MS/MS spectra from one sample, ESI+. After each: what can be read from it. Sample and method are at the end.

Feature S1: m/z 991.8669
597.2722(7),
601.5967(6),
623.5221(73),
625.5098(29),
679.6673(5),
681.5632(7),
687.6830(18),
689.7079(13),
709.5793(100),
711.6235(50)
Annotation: Likely formula C65H114O6 ([M+H]+, ion C65H115O6+). (p = 0.74). RT = 1808 s.
Assigned peaks: 711.6235 C47H83O4+; 709.5793 C46H77O5+; 687.6830 C50H87+; 623.5221 C38H71O6+; 601.5967 C41H77O2+

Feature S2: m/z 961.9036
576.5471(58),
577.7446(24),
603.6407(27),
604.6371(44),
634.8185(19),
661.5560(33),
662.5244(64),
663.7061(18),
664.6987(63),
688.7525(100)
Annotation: Ion formula probably C61H118NO6+. What was isolated is the M+1 isotope of that ion. RT = 1843 s

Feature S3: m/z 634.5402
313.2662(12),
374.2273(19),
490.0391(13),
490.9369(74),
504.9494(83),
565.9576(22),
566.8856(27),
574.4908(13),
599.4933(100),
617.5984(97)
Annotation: Ion formula probably C37H73NNaO5+. This ion alone may not settle the call. Some main peaks are unassigned, so the spectrum may be mixed. RT = 1889 s

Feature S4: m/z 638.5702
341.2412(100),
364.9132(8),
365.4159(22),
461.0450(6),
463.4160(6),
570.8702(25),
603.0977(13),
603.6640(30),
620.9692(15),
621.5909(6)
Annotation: Ion formula probably C39H76NO5+. This scan alone may not settle the call. Some main peaks are unassigned, so the spectrum may be mixed. RT = 1894 s

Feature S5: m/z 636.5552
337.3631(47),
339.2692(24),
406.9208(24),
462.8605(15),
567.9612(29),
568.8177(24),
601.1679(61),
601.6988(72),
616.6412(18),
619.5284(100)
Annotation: Reads as inorganic or metal-containing ion. (p = 0.65). RT = 1937 s

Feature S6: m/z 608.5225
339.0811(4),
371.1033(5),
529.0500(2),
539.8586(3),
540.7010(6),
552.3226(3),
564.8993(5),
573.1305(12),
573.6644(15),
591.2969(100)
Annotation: The ion is C35H71NNaO5+. This ion alone may not settle the call. Some main peaks are unassigned, so the spectrum may be mixed. RT = 1975 s

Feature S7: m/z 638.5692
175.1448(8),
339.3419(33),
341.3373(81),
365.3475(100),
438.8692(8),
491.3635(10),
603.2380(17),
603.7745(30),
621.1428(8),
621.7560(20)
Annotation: Ion formula probably C39H76NO5+. This scan alone may not settle the call. Some main peaks are unassigned, so the spectrum may be mixed. RT = 2072 s

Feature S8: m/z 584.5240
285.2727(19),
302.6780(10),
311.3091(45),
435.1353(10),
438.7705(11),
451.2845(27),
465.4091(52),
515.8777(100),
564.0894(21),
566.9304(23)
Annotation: Ion formula probably C35H70NO5+. This scan alone may not settle the call. Some main peaks are unassigned, so the spectrum may be mixed. RT = 2098 s

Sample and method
Species: Mus musculus
Acquired on: LTQ-FT Thermo Scientific
Sample metadata: material: hepatocyte lipid droplets; genotype: wild type; treatment: fasted, normal chow diet; method: TG positive mode LC-MS, LTQ ion trap
Title: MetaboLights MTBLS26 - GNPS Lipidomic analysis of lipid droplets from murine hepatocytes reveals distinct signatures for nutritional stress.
Keywords: murine
Accession: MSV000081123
